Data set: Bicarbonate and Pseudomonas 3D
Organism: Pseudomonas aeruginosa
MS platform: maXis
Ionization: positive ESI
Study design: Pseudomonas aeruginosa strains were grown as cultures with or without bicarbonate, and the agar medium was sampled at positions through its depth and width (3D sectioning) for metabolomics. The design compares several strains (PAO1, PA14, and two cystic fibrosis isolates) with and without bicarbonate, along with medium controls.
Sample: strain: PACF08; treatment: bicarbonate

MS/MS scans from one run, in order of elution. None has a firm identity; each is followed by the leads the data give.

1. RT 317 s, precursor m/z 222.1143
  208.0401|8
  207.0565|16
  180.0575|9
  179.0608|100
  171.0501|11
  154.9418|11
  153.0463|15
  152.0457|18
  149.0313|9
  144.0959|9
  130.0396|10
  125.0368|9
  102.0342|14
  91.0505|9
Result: Small ions: 102.0342 C7H4N+. No confident formula. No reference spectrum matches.

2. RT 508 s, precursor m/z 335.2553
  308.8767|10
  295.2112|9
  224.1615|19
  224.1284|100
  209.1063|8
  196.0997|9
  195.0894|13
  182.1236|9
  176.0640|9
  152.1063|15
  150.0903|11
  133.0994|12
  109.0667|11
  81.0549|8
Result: No confident formula. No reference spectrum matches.

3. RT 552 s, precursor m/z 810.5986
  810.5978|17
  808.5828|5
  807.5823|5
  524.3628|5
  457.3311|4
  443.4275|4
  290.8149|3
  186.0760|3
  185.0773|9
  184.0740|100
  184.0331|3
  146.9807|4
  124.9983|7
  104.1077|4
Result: Likely the lipid PC 38:4 (C46H84NO8P, [M+H]+).
Peaks: 810.5978 = C46H85NO8P+ precursor; 443.4275 = C31H55O+

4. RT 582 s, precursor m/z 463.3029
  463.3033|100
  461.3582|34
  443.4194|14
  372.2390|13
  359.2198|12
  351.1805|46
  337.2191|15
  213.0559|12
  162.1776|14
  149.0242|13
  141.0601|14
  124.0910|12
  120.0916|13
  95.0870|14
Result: Neutral losses: C3H9NO2 to 372.2390. No confident formula. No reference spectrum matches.

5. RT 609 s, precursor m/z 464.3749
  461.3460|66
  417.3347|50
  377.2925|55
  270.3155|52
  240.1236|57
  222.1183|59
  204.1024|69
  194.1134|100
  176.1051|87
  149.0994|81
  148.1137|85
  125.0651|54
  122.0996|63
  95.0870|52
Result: Ion formula probably C28H50NO4+. This scan alone may not settle the call. Much of the strong signal is not assigned to this ion.

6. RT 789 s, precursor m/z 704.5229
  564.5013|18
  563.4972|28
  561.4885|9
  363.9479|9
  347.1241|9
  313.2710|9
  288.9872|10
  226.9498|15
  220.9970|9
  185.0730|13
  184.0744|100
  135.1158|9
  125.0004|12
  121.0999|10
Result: Ion formula probably C38H75NO8P+. Class: Glycerophospholipids.
Peaks: 561.4885 = C36H65O4+ (C2H10NO4P lost); 347.1241 = C15H24O7P+; 313.2710 = C19H37O3+; 135.1158 = C10H15+; 125.0004 = C2H6O4P+; 121.0999 = C9H13+
